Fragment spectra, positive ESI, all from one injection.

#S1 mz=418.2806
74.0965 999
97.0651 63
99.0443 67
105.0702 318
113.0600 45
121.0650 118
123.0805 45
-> Ranked ion formulas (unconfirmed): C21H40NO7+, score 0.85. Under C21H40NO7+: peaks explained: 123.0805 C8H11O+, 121.0650 C8H9O+, 113.0600 C6H9O2+, 105.0702 C8H9+, 99.0443 C5H7O2+, 97.0651 C6H9O+. RT 390 s.

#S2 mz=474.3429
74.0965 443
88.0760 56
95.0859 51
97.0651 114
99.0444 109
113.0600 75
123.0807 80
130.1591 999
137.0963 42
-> Tentative composition C25H48NO7+. This spectrum alone may not be enough to confirm it. Estimated probability 0.63. RT 390 s.
Annotated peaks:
- 95.0859 = C7H11+
- 97.0651 = C6H9O+
- 99.0444 = C5H7O2+
- 113.0600 = C6H9O2+
- 123.0807 = C8H11O+
- 137.0963 = C9H13O+

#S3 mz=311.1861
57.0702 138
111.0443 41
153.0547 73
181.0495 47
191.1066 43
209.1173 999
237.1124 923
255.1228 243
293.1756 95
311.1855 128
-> C17H27O5+; most likely C17H26O5 as [M+H]+. No structure assigned. Estimated probability 0.88. RT 391 s.
Annotated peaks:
- 57.0702 = C4H9+
- 111.0443 = C6H7O2+
- 153.0547 = C8H9O3+
- 181.0495 = C9H9O4+
- 191.1066 = C12H15O2+
- 209.1173 = C12H17O3+
- 237.1124 = C13H17O4+ (C4H10O lost)
- 255.1228 = C13H19O5+ (C4H8 lost)
- 293.1756 = C17H25O4+ (H2O lost)
- 311.1855 = C17H27O5+ (precursor)

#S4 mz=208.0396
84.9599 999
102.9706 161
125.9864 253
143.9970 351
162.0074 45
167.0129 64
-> Likely calcium adduct ion: CaC7H10N3O2+. Estimated probability 0.80. RT 400 s.

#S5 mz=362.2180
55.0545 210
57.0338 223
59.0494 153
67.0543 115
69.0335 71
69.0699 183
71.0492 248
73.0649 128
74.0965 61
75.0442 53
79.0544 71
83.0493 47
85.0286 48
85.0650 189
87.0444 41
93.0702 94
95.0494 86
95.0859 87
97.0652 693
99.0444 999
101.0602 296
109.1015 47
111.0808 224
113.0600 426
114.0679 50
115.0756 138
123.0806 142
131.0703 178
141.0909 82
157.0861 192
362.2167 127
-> C17H32NO7+; most likely C17H28O7 as [M+NH4]+. No structure assigned. Estimated probability 0.75. RT 401 s.
Annotated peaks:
- 55.0545 = C4H7+
- 57.0338 = C3H5O+
- 59.0494 = C3H7O+
- 67.0543 = C5H7+
- 69.0335 = C4H5O+
- 69.0699 = C5H9+
- 71.0492 = C4H7O+
- 73.0649 = C4H9O+
- 75.0442 = C3H7O2+
- 79.0544 = C6H7+
- 83.0493 = C5H7O+
- 85.0286 = C4H5O2+
- 85.0650 = C5H9O+
- 87.0444 = C4H7O2+
- 93.0702 = C7H9+
- 95.0494 = C6H7O+
- 95.0859 = C7H11+
- 97.0652 = C6H9O+
- 99.0444 = C5H7O2+
- 101.0602 = C5H9O2+
- 109.1015 = C8H13+
- 111.0808 = C7H11O+
- 113.0600 = C6H9O2+
- 115.0756 = C6H11O2+
- 123.0806 = C8H11O+
- 131.0703 = C6H11O3+
- 141.0909 = C8H13O2+
- 157.0861 = C8H13O3+
- 362.2167 = C17H32NO7+ (precursor)

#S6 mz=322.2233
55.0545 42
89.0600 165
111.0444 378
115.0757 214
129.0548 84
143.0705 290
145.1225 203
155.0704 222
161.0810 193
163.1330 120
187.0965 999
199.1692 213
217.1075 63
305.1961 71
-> Ion formula C15H32NO6+; adduct and structure open. Estimated probability 1.00. RT 402 s.
Annotated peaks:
- 55.0545 = C4H7+
- 89.0600 = C4H9O2+
- 111.0444 = C6H7O2+
- 115.0757 = C6H11O2+
- 129.0548 = C6H9O3+
- 143.0705 = C7H11O3+
- 145.1225 = C8H17O2+
- 155.0704 = C8H11O3+
- 161.0810 = C7H13O4+
- 163.1330 = C8H19O3+
- 199.1692 = C12H23O2+
- 305.1961 = C15H29O6+ (NH3 lost)

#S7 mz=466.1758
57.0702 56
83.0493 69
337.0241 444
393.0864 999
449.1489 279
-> Precursor loses NH3 to 449.1489. Ranked ion formulas (unconfirmed): C28H24N3O4+, score 0.54. Under C28H24N3O4+: assigned ions: 449.1489 C28H21N2O4+, 393.0864 C24H13N2O4+, 83.0493 C5H7O+, 57.0702 C4H9+. RT 406 s.

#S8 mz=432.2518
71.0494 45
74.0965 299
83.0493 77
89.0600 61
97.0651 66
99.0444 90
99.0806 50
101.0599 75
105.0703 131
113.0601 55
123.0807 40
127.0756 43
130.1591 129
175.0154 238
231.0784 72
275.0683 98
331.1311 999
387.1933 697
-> Precursor loses C2H7N to 387.1933. Small ions: 130.1591 C8H20N+, 113.0601 C6H9O2+, 105.0703 C8H9+, 101.0599 C5H9O2+, 99.0806 C6H11O+, 99.0444 C5H7O2+, 97.0651 C6H9O+, 89.0600 C4H9O2+, 83.0493 C5H7O+, 74.0965 C4H12N+. Ranked ion formulas (unconfirmed): C21H39NO6P+, score 0.39. RT 408 s.

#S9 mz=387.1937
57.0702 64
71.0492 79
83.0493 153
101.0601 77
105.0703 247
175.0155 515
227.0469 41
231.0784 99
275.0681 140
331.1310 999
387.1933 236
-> Tentative composition C21H27N2O5+. A better scan would help confirm this. RT 409 s.

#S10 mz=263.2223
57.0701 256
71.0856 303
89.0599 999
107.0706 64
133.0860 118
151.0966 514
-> Likely 2-[2-(2-octoxyethoxy)ethoxy]ethanol, CCCCCCCCOCCOCCOCCO (C14H30O4, [M+H]+). Likely class: Organooxygen compounds. Estimated probability 0.70. RT 414 s.
Candidates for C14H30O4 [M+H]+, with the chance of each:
- 2-[2-(2-octoxyethoxy)ethoxy]ethanol, CCCCCCCCOCCOCCOCCO (70%)
- 2-[2-[2-(2-ethylhexoxy)ethoxy]ethoxy]ethanol, CCCCC(CC)COCCOCCOCCO (4%)
- something else (26%)
Annotated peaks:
- 57.0701 = C4H9+ (piece *CCCC)
- 71.0856 = C5H11+ (piece *CCCCC)
- 107.0706 = C4H11O3+ (piece *OCCOCCO)
- 151.0966 = C6H15O4+ (piece *OCCOCCOCCO)

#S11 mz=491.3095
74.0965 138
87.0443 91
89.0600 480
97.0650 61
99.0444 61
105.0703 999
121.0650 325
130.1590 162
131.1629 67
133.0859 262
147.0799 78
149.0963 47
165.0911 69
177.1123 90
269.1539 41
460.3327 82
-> Small ions: 133.0859 C6H13O3+, 130.1590 C8H20N+, 121.0650 C8H9O+, 105.0703 C8H9+, 99.0444 C5H7O2+, 97.0650 C6H9O+, 89.0600 C4H9O2+, 87.0443 C4H7O2+, 74.0965 C4H12N+. Possible markers: 133.0859 (polyethylene glycol unit), 89.0600 (polyethylene glycol unit). Ranked ion formulas (unconfirmed): C25H44N2NaO6+, score 0.16. RT 414 s.

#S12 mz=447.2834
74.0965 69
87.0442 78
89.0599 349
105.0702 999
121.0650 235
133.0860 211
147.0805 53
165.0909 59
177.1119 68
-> Small ions: 133.0860 C6H13O3+, 121.0650 C8H9O+, 105.0702 C8H9+, 89.0599 C4H9O2+, 87.0442 C4H7O2+, 74.0965 C4H12N+. Possible markers: 133.0860 (polyethylene glycol unit), 89.0599 (polyethylene glycol unit). RT 415 s.

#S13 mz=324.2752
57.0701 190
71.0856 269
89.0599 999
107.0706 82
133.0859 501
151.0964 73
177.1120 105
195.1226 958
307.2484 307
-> [M+NH4]+ of C16H34O5; best candidate, uncertain: CCCCCCCCOCCOCCOCCOCCO. Likely class: Organooxygen compounds. Estimated probability 0.64. RT 415 s.
Candidates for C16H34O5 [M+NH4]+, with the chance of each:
- CCCCCCCCOCCOCCOCCOCCO (64%)
- something else (36%)
Annotated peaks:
- 57.0701 = C4H9+
- 71.0856 = C5H11+
- 89.0599 = C4H9O2+
- 107.0706 = C4H11O3+
- 133.0859 = C6H13O3+
- 151.0964 = C6H15O4+
- 177.1120 = C8H17O4+
- 195.1226 = C8H19O5+
- 307.2484 = C16H35O5+ (NH3 lost)

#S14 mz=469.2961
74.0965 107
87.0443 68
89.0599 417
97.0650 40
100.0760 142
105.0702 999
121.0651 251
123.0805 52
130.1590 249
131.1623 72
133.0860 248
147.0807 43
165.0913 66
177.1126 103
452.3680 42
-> Small ions: 133.0860 C6H13O3+, 130.1590 C8H20N+, 123.0805 C8H11O+, 121.0651 C8H9O+, 105.0702 C8H9+, 100.0760 C5H10NO+, 89.0599 C4H9O2+, 87.0443 C4H7O2+, 74.0965 C4H12N+. Possible markers: 133.0860 (polyethylene glycol unit), 89.0599 (polyethylene glycol unit). RT 415 s.

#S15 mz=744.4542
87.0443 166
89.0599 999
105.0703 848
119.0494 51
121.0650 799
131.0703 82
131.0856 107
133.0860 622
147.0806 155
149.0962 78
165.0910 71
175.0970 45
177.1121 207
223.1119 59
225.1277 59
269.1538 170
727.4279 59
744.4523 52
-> C38H66NO13+; most likely C38H62O13 as [M+NH4]+. No structure assigned. Estimated probability 0.89. RT 416 s.
Annotated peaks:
- 87.0443 = C4H7O2+
- 89.0599 = C4H9O2+
- 105.0703 = C8H9+
- 119.0494 = C8H7O+
- 121.0650 = C8H9O+
- 131.0703 = C6H11O3+
- 131.0856 = C10H11+
- 133.0860 = C6H13O3+
- 147.0806 = C10H11O+
- 149.0962 = C10H13O+
- 165.0910 = C10H13O2+
- 175.0970 = C8H15O4+
- 177.1121 = C8H17O4+
- 223.1119 = C16H15O+
- 225.1277 = C16H17O+
- 269.1538 = C18H21O2+
- 727.4279 = C38H63O13+ (NH3 lost)
- 744.4523 = C38H66NO13+ (precursor)

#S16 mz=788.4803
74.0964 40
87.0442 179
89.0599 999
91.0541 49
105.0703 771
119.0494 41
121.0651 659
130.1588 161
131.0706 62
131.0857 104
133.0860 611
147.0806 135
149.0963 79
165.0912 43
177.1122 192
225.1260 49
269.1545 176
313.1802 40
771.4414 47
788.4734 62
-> C40H70NO14+; most likely C40H66O14 as [M+NH4]+. No structure assigned. Estimated probability 0.80. RT 419 s.
Annotated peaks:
- 87.0442 = C4H7O2+
- 89.0599 = C4H9O2+
- 91.0541 = C7H7+
- 105.0703 = C8H9+
- 119.0494 = C8H7O+
- 121.0651 = C8H9O+
- 131.0706 = C6H11O3+
- 131.0857 = C10H11+
- 133.0860 = C6H13O3+
- 147.0806 = C10H11O+
- 149.0963 = C10H13O+
- 165.0912 = C10H13O2+
- 177.1122 = C8H17O4+
- 269.1545 = C18H21O2+
- 313.1802 = C20H25O3+
- 788.4734 = C40H70NO14+ (precursor)

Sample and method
Study organism: Cyanobacteria
Instrument: Q Exactive
Study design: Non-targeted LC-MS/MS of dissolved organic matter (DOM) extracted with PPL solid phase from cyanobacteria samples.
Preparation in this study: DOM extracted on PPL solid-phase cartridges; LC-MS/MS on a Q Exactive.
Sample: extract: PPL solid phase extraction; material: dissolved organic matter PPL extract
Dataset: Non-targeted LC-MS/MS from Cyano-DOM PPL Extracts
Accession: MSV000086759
